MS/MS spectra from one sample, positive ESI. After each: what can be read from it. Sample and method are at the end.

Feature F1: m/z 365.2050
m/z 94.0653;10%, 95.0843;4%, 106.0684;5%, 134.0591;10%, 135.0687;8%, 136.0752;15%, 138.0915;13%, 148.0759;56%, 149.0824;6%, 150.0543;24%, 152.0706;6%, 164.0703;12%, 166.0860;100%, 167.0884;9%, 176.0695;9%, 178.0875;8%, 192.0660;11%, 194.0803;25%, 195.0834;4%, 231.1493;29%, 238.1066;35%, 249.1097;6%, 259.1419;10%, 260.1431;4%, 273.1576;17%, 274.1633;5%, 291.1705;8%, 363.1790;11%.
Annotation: Tentative composition C19H29N2O5+. It comes off at 4.7 min.
Peaks:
  94.0653 = C6H8N+
  134.0591 = C8H8NO+
  136.0752 = C8H10NO+
  138.0915 = C8H12NO+
  148.0759 = C9H10NO+
  150.0543 = C8H8NO2+
  152.0706 = C8H10NO2+
  164.0703 = C9H10NO2+
  166.0860 = C9H12NO2+ loss of C10H17NO3
  176.0695 = C10H10NO2+ loss of C9H19NO3
  192.0660 = C10H10NO3+ loss of C9H19NO2
  194.0803 = C10H12NO3+ loss of C9H17NO2
  231.1493 = C14H19N2O+ loss of C5H10O4
  238.1066 = C12H16NO4+ loss of C7H13NO
  291.1705 = C16H23N2O3+ loss of C3H6O2

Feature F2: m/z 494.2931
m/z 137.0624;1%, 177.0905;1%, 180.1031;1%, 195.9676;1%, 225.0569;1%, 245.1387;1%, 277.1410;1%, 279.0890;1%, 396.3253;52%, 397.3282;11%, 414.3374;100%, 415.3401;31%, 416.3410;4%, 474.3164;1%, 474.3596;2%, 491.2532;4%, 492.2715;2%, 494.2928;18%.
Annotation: Ion C27H44NO5S+, likely [M+H]+ of C27H43NO5S; structure open. It comes off at 4.8 min.
Peaks:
  396.3253 = C27H42NO+ loss of H2O4S
  414.3374 = C27H44NO2+ loss of SO3
  494.2928 = C27H44NO5S+ precursor

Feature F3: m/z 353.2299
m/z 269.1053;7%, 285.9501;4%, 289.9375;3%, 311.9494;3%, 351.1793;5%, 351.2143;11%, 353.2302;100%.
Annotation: Tentative composition C18H34NaO5+. This scan alone may not settle the call. It comes off at 5.3 min.

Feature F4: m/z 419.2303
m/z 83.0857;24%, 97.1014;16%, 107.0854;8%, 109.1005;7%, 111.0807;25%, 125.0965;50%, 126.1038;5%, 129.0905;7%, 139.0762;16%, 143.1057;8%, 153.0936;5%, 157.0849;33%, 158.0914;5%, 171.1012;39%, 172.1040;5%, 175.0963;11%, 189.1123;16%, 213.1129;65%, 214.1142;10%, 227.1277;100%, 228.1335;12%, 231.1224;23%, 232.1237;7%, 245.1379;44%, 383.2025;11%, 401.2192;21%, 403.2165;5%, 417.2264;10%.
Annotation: Tentative composition C20H35O9+. It comes off at 5.2 min.
Peaks:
  83.0857 = C6H11+
  97.1014 = C7H13+
  107.0854 = C8H11+
  109.1005 = C8H13+
  111.0807 = C7H11O+
  125.0965 = C8H13O+
  129.0905 = C7H13O2+
  139.0762 = C8H11O2+
  143.1057 = C8H15O2+
  157.0849 = C8H13O3+
  171.1012 = C9H15O3+
  175.0963 = C8H15O4+
  189.1123 = C9H17O4+
  213.1129 = C11H17O4+
  227.1277 = C12H19O4+ loss of C8H16O5
  231.1224 = C11H19O5+ loss of C9H16O4
  245.1379 = C12H21O5+ loss of C8H14O4

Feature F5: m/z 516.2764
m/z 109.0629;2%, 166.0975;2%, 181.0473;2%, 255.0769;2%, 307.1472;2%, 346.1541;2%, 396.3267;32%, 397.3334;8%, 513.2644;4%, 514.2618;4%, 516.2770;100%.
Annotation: Tentative composition C27H43NNaO5S+. Another ion of the same compound would help confirm this. It comes off at 4.8 min.

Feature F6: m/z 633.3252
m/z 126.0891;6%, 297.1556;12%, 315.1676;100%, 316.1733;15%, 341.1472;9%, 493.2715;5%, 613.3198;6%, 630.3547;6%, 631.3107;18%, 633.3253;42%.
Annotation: Ion C33H46N4NaO7+, likely [M+Na]+ of C33H46N4O7; structure open. Another ion of the same compound would help confirm this. It comes off at 5.4 min.
Peaks:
  126.0891 = C5H13NNaO+
  297.1556 = C13H21N4O4+
  341.1472 = C17H22N2NaO4+
  633.3253 = C33H46N4NaO7+ precursor

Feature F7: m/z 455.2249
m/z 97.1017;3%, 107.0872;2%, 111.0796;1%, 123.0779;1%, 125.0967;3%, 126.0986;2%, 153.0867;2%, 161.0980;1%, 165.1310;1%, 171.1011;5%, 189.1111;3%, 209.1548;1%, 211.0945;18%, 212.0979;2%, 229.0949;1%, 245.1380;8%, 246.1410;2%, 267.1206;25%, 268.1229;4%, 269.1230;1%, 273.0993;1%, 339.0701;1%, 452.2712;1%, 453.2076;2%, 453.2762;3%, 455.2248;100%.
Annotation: Tentative composition C21H36NaO9+. It comes off at 5.4 min.
Peaks:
  97.1017 = C7H13+
  123.0779 = C6H12NaO+
  125.0967 = C8H13O+
  171.1011 = C9H15O3+
  189.1111 = C9H17O4+
  211.0945 = C9H16NaO4+
  245.1380 = C12H21O5+
  267.1206 = C12H20NaO5+ loss of C9H16O4
  455.2248 = C21H36NaO9+ precursor

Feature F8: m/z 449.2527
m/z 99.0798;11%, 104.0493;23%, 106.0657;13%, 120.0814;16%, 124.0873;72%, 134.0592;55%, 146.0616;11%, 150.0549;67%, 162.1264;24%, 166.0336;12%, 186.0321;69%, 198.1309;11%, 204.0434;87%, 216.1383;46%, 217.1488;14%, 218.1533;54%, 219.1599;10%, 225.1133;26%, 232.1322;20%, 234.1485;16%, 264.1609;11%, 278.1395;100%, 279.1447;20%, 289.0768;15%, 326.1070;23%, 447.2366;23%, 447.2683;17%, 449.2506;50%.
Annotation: Fragments with one fitting formula: 120.0814 C8H10N+, 106.0657 C7H8N+, 104.0493 C7H6N+. Often a marker: 120.0814 (phenylalanine immonium); isomers are possible. It comes off at 5.5 min.

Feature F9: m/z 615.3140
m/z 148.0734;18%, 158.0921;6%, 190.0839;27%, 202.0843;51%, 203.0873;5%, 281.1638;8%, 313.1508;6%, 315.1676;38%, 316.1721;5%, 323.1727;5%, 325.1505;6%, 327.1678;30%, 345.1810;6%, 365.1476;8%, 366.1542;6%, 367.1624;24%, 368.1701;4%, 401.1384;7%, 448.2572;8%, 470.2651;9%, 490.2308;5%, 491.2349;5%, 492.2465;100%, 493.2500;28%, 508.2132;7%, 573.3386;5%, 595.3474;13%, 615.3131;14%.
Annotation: Tentatively Urobilinogen, CCC1=C(C)C(Cc2[nH]c(Cc3[nH]c(CC4NC(=O)C(C)=C4CC)c(C)c3CCC(=O)O)c(CCC(=O)O)c2C)NC1=O (C33H44N4O6, [M+Na]+). Likely class: Tetrapyrroles and derivatives. It comes off at 4.7 min.
Peaks:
  148.0734 = C7H11NNaO+
  158.0921 = C6H12N3O2+
  190.0839 = C9H13NNaO2+
  202.0843 = C10H13NNaO2+
  281.1638 = C18H21N2O+
  315.1676 = C16H24N2NaO3+
  323.1727 = C18H24N2NaO2+
  327.1678 = C17H24N2NaO3+
  365.1476 = C19H22N2NaO4+
  401.1384 = C25H21O5+
  490.2308 = C26H33N3NaO5+ loss of C7H11NO
  491.2349 = C32H31N2O3+ loss of CH13N2NaO3
  492.2465 = C26H35N3NaO5+ loss of C7H9NO
  615.3131 = C33H44N4NaO6+ precursor
Chance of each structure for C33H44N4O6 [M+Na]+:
  52% Urobilinogen, CCC1=C(C)C(Cc2[nH]c(Cc3[nH]c(CC4NC(=O)C(C)=C4CC)c(C)c3CCC(=O)O)c(CCC(=O)O)c2C)NC1=O
  7% CCC1=C(C)C(Cc2[nH]c(Cc3[nH]c(CC4NC(=O)C(CC)=C4C)c(C)c3CCC(=O)O)c(CCC(=O)O)c2C)NC1=O
  41% not listed

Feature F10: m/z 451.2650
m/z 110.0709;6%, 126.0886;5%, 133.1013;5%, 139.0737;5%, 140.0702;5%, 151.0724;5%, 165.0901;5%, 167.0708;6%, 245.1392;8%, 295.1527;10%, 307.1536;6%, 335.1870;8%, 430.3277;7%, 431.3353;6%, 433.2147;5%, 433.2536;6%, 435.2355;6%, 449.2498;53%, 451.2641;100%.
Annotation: Neutral losses: H2O to 433.2536. Fragments with one fitting formula: 167.0708 C9H11O3+, 133.1013 C10H13+, 110.0709 C5H8N3+. Formula candidates: C21H35N6O5+ 0.13. It comes off at 4.9 min.

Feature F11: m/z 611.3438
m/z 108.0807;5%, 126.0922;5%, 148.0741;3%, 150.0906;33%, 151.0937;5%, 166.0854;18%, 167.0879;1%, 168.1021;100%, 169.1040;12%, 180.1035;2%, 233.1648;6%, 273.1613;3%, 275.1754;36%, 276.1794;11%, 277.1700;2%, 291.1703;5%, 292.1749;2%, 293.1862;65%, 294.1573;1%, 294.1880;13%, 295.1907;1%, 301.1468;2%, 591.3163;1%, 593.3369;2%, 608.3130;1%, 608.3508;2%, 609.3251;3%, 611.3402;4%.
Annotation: Tentative composition C33H47N4O7+. Likely class: Tetrapyrroles and derivatives. This scan alone may not settle the call. It comes off at 5.4 min.
Peaks:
  108.0807 = C7H10N+
  126.0922 = C7H12NO+
  150.0906 = C9H12NO+
  166.0854 = C9H12NO2+
  168.1021 = C9H14NO2+
  233.1648 = C14H21N2O+
  275.1754 = C16H23N2O2+
  291.1703 = C16H23N2O3+
  293.1862 = C16H25N2O3+
  611.3402 = C33H47N4O7+ precursor

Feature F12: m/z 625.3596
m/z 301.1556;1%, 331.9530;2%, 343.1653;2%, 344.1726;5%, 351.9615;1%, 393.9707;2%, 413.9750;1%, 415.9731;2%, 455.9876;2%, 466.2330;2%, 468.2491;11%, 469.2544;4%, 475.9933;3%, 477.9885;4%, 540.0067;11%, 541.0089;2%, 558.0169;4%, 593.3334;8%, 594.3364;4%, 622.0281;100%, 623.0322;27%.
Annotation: Ion formula C34H49N4O7+; adduct and structure open. This scan alone may not settle the call. Much of the strong signal is not assigned to this ion. It comes off at 4.7 min.

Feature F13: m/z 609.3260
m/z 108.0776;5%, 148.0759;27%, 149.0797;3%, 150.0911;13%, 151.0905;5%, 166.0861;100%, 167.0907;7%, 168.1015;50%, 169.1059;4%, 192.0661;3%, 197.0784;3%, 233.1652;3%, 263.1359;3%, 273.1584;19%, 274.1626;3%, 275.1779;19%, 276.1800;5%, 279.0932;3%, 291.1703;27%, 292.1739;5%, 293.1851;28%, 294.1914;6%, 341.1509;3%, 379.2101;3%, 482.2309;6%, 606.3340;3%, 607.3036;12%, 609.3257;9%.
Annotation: Ion C33H45N4O7+, likely [M+H]+ of C33H44N4O7; structure open. Likely class: Tetrapyrroles and derivatives. It comes off at 5.3 min.
Peaks:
  148.0759 = C9H10NO+
  150.0911 = C9H12NO+
  166.0861 = C9H12NO2+
  168.1015 = C9H14NO2+
  273.1584 = C16H21N2O2+
  275.1779 = C21H23+
  291.1703 = C16H23N2O3+
  293.1851 = C16H25N2O3+
  482.2309 = C31H32NO4+ loss of C2H13N3O3
  609.3257 = C33H45N4O7+ precursor
Chance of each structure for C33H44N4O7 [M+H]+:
  10% CCC1=C(C)C(Cc2[nH]c(Cc3[nH]c(CC4NC(=O)C(C)=C4CCO)c(C)c3CCC(=O)O)c(CCC(=O)O)c2C)NC1=O
  90% not listed

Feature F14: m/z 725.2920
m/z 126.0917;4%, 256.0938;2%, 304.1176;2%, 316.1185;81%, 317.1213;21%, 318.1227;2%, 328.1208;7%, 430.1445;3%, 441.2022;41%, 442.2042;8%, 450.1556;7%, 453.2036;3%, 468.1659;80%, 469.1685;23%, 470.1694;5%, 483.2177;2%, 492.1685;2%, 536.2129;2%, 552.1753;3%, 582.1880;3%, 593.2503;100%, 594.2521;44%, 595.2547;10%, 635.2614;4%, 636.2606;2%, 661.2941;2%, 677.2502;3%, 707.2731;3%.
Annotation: Tentative composition C37H45N2O13+. It comes off at 4.7 min.
Peaks:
  316.1185 = C17H18NO5+
  441.2022 = C24H29N2O6+
  450.1556 = C25H24NO7+
  468.1659 = C25H26NO8+
  593.2503 = C32H37N2O9+ loss of C5H8O4

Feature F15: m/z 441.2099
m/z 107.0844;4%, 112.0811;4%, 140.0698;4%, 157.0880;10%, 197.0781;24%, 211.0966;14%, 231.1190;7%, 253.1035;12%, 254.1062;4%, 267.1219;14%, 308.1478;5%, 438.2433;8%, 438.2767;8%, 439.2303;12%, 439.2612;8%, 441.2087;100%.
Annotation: Ion formula C20H34NaO9+; adduct and structure open. This scan alone may not settle the call. It comes off at 5.2 min.

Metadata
Source: Homo sapiens
Mass spectrometer: maXis
Preparation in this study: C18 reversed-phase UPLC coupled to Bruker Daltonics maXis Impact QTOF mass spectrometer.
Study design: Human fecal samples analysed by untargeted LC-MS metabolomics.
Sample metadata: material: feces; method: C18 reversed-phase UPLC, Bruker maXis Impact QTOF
Title: ONR - Human- QTOF
